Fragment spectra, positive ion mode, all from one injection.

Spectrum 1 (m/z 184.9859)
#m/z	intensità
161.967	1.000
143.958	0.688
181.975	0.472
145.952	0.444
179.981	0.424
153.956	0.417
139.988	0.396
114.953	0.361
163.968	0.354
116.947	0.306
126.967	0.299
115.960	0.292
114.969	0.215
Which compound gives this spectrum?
Reads as inorganic or metal-containing ion. This scan alone may not settle the call. (p = 0.78). Eluted at 8.9 min.

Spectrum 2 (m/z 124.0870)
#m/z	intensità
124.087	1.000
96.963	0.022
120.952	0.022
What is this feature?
Ion formula C6H10N3+; adduct and structure open. This scan alone may not settle the call. Eluted at 8.9 min.

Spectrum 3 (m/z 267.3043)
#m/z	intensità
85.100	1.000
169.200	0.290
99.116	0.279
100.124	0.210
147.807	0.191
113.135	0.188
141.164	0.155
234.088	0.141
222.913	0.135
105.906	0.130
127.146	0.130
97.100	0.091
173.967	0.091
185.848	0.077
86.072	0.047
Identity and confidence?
Tentative composition C19H39+. (p = 0.68). Eluted at 9.1 min.

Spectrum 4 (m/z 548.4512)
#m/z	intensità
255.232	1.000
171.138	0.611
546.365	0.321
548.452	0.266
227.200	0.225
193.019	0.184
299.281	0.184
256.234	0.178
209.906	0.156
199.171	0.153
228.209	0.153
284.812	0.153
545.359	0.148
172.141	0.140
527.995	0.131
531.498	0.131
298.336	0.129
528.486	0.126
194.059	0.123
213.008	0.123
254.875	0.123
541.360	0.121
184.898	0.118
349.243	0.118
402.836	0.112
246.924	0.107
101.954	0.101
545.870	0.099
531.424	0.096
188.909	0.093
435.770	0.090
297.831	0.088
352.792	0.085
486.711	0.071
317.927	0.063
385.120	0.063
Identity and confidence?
Ion formula C30H62NO7+; adduct and structure open. This scan alone may not settle the call. Eluted at 9.2 min.

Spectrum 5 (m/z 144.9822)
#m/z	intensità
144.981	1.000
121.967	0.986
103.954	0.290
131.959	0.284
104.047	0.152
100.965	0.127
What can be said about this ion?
Reads as inorganic or metal-containing ion. (p = 0.80). Eluted at 9.5 min.

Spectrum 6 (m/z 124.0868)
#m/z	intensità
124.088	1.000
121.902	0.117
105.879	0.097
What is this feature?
Ion formula C6H10N3+; adduct and structure open. This scan alone may not settle the call. Eluted at 9.5 min.

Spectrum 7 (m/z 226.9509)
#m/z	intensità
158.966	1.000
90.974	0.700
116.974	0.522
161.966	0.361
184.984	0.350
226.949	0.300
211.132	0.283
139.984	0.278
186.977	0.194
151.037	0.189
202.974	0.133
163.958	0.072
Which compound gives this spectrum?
Reads as inorganic or metal-containing ion. (p = 0.80). Eluted at 9.5 min.

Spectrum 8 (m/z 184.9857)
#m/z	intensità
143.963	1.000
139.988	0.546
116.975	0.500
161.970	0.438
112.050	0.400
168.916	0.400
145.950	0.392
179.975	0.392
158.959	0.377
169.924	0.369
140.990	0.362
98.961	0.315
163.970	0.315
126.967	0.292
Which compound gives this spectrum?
Reads as inorganic or metal-containing ion. This scan alone may not settle the call. (p = 0.78). Eluted at 9.7 min.

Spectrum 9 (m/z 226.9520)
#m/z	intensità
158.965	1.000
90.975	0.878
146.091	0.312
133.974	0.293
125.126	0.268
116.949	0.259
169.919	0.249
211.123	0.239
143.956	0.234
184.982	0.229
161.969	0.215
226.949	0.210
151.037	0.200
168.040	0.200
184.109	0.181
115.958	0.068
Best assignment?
Reads as inorganic or metal-containing ion. This scan alone may not settle the call. (p = 0.77). Eluted at 9.7 min.

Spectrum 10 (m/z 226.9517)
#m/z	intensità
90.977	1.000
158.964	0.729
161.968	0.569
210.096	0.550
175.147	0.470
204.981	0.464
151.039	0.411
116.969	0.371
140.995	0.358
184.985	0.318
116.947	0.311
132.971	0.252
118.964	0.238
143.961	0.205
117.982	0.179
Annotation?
Reads as inorganic or metal-containing ion. This scan alone may not settle the call. (p = 0.78). Eluted at 9.8 min.

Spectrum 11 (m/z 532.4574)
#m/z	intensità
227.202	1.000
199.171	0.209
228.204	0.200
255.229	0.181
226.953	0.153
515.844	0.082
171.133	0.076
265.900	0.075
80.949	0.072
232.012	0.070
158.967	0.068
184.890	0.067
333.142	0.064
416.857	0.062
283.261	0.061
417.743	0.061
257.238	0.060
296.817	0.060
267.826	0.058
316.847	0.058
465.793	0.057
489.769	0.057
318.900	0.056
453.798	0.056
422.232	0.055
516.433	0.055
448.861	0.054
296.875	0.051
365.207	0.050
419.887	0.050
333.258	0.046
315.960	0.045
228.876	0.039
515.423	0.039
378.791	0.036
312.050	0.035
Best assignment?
Tentative composition C30H62NO6+. (p = 0.59). Eluted at 9.8 min.

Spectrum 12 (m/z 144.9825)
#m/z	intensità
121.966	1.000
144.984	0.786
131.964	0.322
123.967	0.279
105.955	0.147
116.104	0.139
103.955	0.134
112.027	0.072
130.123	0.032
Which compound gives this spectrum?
Reads as inorganic or metal-containing ion. (p = 0.80). Eluted at 9.8 min.

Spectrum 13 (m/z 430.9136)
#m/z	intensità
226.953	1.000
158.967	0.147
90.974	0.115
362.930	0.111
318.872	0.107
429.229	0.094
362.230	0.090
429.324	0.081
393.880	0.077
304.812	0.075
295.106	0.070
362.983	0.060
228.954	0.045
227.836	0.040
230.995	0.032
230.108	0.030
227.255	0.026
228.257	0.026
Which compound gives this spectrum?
Reads as inorganic or metal-containing ion. (p = 0.80). Eluted at 9.9 min.

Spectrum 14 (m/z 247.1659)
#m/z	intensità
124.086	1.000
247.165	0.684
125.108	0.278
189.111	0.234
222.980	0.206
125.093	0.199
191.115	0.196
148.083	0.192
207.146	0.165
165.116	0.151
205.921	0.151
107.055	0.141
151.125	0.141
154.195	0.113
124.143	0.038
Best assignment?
Tentative composition C12H19N6+. This scan alone may not settle the call. (p = 0.90). Eluted at 9.9 min.

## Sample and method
Study organism: Homo sapiens
MS platform: maXis
Preparation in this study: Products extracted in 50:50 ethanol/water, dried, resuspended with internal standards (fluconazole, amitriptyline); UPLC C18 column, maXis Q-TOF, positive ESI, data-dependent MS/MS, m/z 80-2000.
This injection: method: UPLC-Q-TOF maXis positive mode; material: personal beauty product
Dataset: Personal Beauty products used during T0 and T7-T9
